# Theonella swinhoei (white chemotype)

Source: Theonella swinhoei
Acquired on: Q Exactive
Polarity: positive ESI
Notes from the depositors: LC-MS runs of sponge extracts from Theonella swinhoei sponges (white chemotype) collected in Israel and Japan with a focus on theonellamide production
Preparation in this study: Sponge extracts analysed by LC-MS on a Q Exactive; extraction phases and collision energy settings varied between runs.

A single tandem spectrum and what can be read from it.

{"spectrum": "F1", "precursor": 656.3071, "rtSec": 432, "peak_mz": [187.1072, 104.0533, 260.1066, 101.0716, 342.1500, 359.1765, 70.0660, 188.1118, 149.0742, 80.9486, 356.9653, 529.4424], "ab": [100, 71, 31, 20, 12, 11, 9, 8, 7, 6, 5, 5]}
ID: By mass alone: 101.0716 C4H9N2O+, 70.0660 C4H8N+. No confident formula. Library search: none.
